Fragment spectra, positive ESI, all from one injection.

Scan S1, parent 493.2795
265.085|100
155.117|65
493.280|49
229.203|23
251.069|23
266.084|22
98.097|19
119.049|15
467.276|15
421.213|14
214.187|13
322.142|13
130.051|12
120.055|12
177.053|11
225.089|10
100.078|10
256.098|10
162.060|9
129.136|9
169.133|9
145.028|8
Tentatively O=C1C2c3cc(ccc3OC2c2ccc(O)cc2)C2CC(O)=NCCCN1CCCCNCCCN2 or a related isomer (C28H36N4O4, [M+H]+). This scan alone may not settle the call. (p = 0.51). RT 3.4 min.
Candidates for C28H36N4O4 [M+H]+, with the chance of each: O=C1C2c3cc(ccc3OC2c2ccc(O)cc2)C2CC(O)=NCCCN1CCCCNCCCN2, p=0.30; O=C1CC2NCCCCNCCCN(CCCN1)C(=O)C1c3cc2ccc3OC1c1ccc(O)cc1, p=0.07; O=C1CC2NCCCNCCCCN(CCCN1)C(=O)C=Cc1ccc(O)c(c1)Oc1ccc2cc1, p=0.06; O=C1CC2NCCCNCCCCN(CCCN1)C(=O)C1c3c(cccc32)OC1c1ccc(O)cc1, p=0.05; none of these, p=0.52

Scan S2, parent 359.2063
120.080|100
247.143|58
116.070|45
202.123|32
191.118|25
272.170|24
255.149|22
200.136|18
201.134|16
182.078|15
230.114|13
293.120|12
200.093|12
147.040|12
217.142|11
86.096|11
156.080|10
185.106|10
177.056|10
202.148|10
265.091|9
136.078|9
Small ions: 156.080 C11H10N+, 120.080 C8H10N+, 116.070 C5H10NO2+, 86.096 C5H12N+. RT 3.4 min.

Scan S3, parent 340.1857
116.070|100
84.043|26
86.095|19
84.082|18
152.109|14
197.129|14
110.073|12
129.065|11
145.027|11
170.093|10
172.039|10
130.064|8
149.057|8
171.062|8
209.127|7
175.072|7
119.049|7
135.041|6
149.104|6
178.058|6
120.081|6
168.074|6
Likely formula C16H25N3O5 ([M+H]+, ion C16H26N3O5+). This scan alone may not settle the call. (p = 0.79). RT 3.4 min.
Candidates for C16H25N3O5 [M+H]+, with the chance of each: CCC(C)C(NC(=O)C1CCC(=O)N1)C(=O)N1CCCC1C(=O)O, p=0.35; CC(C)CC(NC(=O)C1CCC(=O)N1)C(=O)N1CCCC1C(=O)O, p=0.15; CCCCC(NC(=O)C1CCC(=O)N1)C(=O)N1CCCC1C(=O)O, p=0.03; C=CC(=O)NCC(=O)NC(C(=O)N1CCCC1C(=O)O)C(C)CC (in silico), p=0.03; none of these, p=0.44

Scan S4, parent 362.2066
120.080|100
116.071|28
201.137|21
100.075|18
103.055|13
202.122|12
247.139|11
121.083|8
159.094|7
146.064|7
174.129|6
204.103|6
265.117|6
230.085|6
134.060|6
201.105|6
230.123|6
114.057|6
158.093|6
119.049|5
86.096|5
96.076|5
Likely formula C19H27N3O4 ([M+H]+, ion C19H28N3O4+). (p = 0.76). RT 3.4 min.
Candidates, with the chance of each: Phe-Val-Pro, CC(C)C(NC(=O)C(N)Cc1ccccc1)C(=O)N1CCCC1C(=O)O as [M+H]+, p=0.15; Phe-Thr-Ile, CCC(C)C(NC(=O)C(NC(=O)C(N)Cc1ccccc1)C(C)O)C(=O)O as [M+H-H2O]+, p=0.11; Val-Phe-Pro, CC(C)C(N)C(=O)NC(Cc1ccccc1)C(=O)N1CCCC1C(=O)O as [M+H]+, p=0.08; CC=C(NC(=O)C(NC(=O)C(N)Cc1ccccc1)C(C)CC)C(=O)O as [M+H]+ (in silico), p=0.03; none of these, p=0.63

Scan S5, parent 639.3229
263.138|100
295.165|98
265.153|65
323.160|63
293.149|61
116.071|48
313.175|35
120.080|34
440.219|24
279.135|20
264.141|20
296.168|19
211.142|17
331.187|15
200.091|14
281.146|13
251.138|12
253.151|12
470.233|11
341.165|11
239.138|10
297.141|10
Likely formula C30H46N4O11 ([M+H]+, ion C30H47N4O11+). (p = 0.71). RT 3.5 min.
Candidates for C30H46N4O11 [M+H]+, with the chance of each: CC(C)CC(NC(=O)C(NCC(=O)C(O)C(O)C(O)CO)C(C)O)C(=O)NC(Cc1ccccc1)C(=O)N1CCCC1C(=O)O (in silico), p=0.11; CCC(C)C(NC(=O)C(NCC(=O)C(O)C(O)C(O)CO)C(C)O)C(=O)NC(Cc1ccccc1)C(=O)N1CCCC1C(=O)O (in silico), p=0.06; none of these, p=0.83

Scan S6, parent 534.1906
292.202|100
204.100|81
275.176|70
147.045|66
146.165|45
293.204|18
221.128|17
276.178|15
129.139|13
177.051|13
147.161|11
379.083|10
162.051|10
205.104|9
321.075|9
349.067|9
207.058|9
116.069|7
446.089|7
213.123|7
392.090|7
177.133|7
Likely formula C25H31N3O8S ([M+H]+, ion C25H32N3O8S+). (p = 0.86). RT 3.5 min.
Candidates for C25H31N3O8S [M+H]+, with the chance of each: O=C(C=Cc1ccc(O)cc1)NCCCCNCCCNC(=O)C=Cc1ccc(O)c(OS(=O)(=O)O)c1 (in silico), p=0.12; O=C(C=Cc1ccc(O)cc1)NCCCCNCCCNC(=O)C=Cc1ccc(OS(=O)(=O)O)c(O)c1 (in silico), p=0.05; none of these, p=0.83

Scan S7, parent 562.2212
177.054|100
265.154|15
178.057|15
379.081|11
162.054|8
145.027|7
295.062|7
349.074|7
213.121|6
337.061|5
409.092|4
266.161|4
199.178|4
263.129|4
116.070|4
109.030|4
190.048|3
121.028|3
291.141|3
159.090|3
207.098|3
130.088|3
Likely formula C27H35N3O8S ([M+H]+, ion C27H36N3O8S+). (p = 0.80). RT 3.6 min.
Candidates for C27H35N3O8S [M+H]+, with the chance of each: COc1cc(C=CC(=O)NCCCCNC(=O)CC(SCC(N)C(=O)O)c2ccc(O)c(OC)c2)ccc1O (in silico), p=0.17; none of these, p=0.83

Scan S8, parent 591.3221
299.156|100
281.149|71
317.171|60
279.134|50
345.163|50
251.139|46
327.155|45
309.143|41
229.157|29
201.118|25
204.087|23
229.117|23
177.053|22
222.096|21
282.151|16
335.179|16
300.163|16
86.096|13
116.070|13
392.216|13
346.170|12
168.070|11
Likely formula C26H46N4O11 ([M+H]+, ion C26H47N4O11+). (p = 0.73). RT 3.6 min.

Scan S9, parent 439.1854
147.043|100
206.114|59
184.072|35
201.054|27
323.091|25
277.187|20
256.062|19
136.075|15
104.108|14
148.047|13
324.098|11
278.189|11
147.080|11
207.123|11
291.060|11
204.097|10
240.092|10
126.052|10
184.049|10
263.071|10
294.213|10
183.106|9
Small ions: 104.108 C5H14NO+. RT 3.6 min.

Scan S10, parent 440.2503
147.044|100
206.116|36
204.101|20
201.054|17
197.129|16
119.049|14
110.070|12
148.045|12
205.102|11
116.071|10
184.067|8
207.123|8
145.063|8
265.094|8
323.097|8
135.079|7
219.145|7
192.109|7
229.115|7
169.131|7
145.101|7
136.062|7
Small ions: 145.101 C11H13+, 110.070 C5H8N3+. RT 3.6 min.

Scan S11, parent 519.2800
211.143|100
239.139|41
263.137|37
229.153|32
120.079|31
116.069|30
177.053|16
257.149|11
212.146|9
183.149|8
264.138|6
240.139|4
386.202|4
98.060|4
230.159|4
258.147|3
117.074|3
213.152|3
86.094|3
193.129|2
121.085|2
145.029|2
Main product ions: 263.137 C14H19N2O3+, 239.139 C12H19N2O3+, 211.143 C11H19N2O2+. Likely formula C26H38N4O7 ([M+H]+, ion C26H39N4O7+). (p = 0.86). RT 3.6 min.

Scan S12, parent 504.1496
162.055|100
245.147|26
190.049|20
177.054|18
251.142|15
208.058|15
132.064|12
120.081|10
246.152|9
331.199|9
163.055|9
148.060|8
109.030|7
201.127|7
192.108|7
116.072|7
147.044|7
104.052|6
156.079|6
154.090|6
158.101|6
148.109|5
Ion formula probably C24H26NO11+. This scan alone may not settle the call. (p = 0.79). RT 3.7 min.

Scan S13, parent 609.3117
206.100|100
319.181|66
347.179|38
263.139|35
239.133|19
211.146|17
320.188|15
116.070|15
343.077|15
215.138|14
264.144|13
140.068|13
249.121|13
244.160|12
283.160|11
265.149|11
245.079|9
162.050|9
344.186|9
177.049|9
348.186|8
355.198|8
Likely formula C29H44N4O10 ([M+H]+, ion C29H45N4O10+). This scan alone may not settle the call. (p = 0.75). RT 3.7 min.

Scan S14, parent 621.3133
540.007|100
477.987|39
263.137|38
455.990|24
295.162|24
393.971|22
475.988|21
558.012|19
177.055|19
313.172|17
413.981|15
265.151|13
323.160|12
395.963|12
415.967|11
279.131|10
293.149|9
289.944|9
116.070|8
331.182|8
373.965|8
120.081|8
Small ions: 120.081 C8H10N+, 116.070 C5H10NO2+. RT 3.7 min.

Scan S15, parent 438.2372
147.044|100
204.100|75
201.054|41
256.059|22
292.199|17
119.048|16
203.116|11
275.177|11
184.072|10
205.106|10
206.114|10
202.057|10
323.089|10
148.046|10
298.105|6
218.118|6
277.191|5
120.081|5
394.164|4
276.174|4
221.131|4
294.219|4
Tentatively Dicoumaroyl Spermidine, O=C(C=Cc1ccc(O)cc1)NCCCCNCCCNC(=O)C=Cc1ccc(O)cc1 or a related isomer (C25H31N3O4, [M+H]+). (p = 0.58). RT 3.7 min.
Candidates for C25H31N3O4 [M+H]+, with the chance of each: Dicoumaroyl Spermidine, O=C(C=Cc1ccc(O)cc1)NCCCCNCCCNC(=O)C=Cc1ccc(O)cc1, p=0.26; O=C1CC(c2ccc(O)cc2)NCCCN(C(=O)C=Cc2ccc(O)cc2)CCCCN1, p=0.11; O=C1CC(c2ccc(O)cc2)NCCCCN(C(=O)C=Cc2ccc(O)cc2)CCCN1 (in silico), p=0.03; none of these, p=0.60

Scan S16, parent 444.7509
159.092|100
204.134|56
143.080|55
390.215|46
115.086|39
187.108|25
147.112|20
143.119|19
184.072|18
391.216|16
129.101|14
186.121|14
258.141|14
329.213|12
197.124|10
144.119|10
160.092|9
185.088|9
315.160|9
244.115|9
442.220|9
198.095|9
Small ions: 147.112 C6H15N2O2+, 115.086 C5H11N2O+. RT 3.7 min.

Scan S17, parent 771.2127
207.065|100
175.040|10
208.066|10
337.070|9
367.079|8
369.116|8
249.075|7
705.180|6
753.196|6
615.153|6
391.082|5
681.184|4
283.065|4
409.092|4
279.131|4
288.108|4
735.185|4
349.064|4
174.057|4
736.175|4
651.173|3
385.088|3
Composition C37H39O18+; not identified further. This scan alone may not settle the call. (p = 0.95). RT 3.7 min.

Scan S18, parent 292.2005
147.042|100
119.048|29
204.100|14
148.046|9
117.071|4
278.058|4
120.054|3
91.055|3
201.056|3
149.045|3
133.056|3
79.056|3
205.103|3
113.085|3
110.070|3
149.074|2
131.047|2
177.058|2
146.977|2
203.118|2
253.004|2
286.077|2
Candidate ion formulas, none certain: C16H26N3O2+, score 0.08. RT 3.8 min.

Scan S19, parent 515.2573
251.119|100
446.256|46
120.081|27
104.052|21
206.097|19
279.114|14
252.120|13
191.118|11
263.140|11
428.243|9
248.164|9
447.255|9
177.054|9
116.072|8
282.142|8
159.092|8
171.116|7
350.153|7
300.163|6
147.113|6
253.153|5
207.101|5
Small ions: 171.116 C13H15+, 120.081 C8H10N+. Candidate ion formulas, none certain: C28H39N2O5S+, score 0.15. RT 3.8 min.

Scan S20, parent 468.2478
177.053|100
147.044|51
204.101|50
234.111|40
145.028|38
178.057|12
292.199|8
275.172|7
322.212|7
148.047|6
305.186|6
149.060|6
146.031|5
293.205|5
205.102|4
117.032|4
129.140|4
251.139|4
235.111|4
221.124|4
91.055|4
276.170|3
Tentatively COc1cc(C=CC(=O)NCCCCN(CCCN)C(=O)C=Cc2ccc(O)cc2)ccc1O or a related isomer (C26H33N3O5, [M+H]+). (p = 0.53). RT 3.8 min.
Candidates for C26H33N3O5 [M+H]+, with the chance of each: COc1cc(C=CC(=O)NCCCCN(CCCN)C(=O)C=Cc2ccc(O)cc2)ccc1O, p=0.12; COc1cc(C=CC(=O)NCCCCNCCCNC(=O)C=Cc2ccc(O)cc2)ccc1O, p=0.11; COc1cc(C=CC(=O)N(CCCCN)CCCNC(=O)C=Cc2ccc(O)cc2)ccc1O, p=0.10; COc1cc(C=CC(=O)NCCCNCCCCNC(=O)C=Cc2ccc(O)cc2)ccc1O, p=0.05; none of these, p=0.62

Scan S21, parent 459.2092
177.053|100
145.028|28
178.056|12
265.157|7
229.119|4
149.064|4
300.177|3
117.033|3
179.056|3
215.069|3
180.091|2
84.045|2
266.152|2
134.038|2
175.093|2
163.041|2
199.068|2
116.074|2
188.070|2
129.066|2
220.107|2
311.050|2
Main product ions: 265.157 C19H21O+, 177.053 C10H9O3+, 145.028 C9H5O2+. Ion formula probably C24H31N2O7+. (p = 0.50). RT 3.8 min.

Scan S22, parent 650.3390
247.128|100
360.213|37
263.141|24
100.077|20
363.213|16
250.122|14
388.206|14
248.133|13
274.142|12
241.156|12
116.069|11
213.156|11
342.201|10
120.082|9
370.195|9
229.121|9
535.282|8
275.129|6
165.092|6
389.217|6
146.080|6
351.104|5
Likely formula C31H47N5O10 ([M+H]+, ion C31H48N5O10+). Class: Carboxylic acids and derivatives. (p = 0.78). RT 3.9 min.

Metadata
Sample origin: Mus musculus
Instrument: maXis
Preparation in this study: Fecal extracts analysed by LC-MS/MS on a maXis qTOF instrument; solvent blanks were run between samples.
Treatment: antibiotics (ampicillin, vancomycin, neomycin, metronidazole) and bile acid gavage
Method: maXis qTOF, LC-MS/MS
Material: feces
Dataset: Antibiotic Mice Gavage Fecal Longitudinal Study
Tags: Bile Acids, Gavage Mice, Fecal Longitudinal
